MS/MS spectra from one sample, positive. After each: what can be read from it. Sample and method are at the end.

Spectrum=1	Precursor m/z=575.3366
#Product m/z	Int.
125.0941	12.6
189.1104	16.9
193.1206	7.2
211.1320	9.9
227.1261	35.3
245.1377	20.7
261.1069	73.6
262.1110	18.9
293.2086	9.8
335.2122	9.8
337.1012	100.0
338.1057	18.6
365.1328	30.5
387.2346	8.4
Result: Tentative composition C29H51O11+. A better scan would help confirm this. Some main peaks are unassigned, so the spectrum may be mixed. RT = 346 s

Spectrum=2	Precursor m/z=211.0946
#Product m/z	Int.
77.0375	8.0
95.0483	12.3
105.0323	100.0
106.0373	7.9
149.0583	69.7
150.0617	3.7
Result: [M+H]+ of C11H14O4, probably 2-(2-Hydroxyethoxy)ethyl benzoate, O=C(OCCOCCO)c1ccccc1. Class: Benzene and substituted derivatives. Confidence 0.75. RT = 348 s.
Chance of each structure for C11H14O4 [M+H]+: 2-(2-Hydroxyethoxy)ethyl benzoate, O=C(OCCOCCO)c1ccccc1, p=0.75; something else, p=0.25

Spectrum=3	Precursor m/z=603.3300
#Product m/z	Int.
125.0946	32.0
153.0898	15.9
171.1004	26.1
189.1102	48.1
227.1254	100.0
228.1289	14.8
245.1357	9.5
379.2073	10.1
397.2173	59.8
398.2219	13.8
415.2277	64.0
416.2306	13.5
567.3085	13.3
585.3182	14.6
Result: Neutral losses: H2O to 585.3182, 2 H2O to 567.3085. Tentative composition C30H49O12+. The selected precursor is its M+2 isotope peak. RT = 349 s

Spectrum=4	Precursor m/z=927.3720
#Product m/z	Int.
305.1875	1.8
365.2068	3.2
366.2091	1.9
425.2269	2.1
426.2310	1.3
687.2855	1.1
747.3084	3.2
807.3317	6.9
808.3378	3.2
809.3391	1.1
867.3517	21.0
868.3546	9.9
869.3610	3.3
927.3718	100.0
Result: Neutral losses: C2H4O2 to 867.3517, C6H12O6 to 747.3084. RT = 351 s

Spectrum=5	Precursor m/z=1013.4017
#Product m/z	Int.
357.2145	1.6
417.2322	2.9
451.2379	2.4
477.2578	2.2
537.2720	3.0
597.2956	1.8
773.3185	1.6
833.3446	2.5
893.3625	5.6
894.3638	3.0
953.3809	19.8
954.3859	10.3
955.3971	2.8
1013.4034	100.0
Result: Neutral losses: C2H4O2 to 953.3809, C6H12O6 to 833.3446. RT = 369 s

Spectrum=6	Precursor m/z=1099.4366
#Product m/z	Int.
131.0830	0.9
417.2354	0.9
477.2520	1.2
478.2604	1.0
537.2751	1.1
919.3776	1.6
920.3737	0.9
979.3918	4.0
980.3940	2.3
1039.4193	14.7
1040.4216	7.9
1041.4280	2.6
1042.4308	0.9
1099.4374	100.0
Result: Neutral losses: C2H4O2 to 1039.4193, C6H12O6 to 919.3776. RT = 371 s

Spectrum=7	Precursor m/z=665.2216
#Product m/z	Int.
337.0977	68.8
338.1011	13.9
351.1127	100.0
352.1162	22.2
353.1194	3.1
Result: Ranked ion formulas (unconfirmed): C35H37O13+ (score 0.17, explains 96%). RT = 382 s

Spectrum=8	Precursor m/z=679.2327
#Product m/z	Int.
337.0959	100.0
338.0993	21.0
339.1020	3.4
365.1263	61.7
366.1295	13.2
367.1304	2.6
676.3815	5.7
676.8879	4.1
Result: Ranked ion formulas (unconfirmed): C43H35O8+ (score 0.10, explains 84%). RT = 399 s

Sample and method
Source: Homo sapiens
Acquired on: maXis
Preparation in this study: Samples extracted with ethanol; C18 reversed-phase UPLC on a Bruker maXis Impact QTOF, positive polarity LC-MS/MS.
Clinical group: healthy late preterm infant
Material: oral cavity swab
Method: C18 RP-UPLC maXis Impact positive mode
Repository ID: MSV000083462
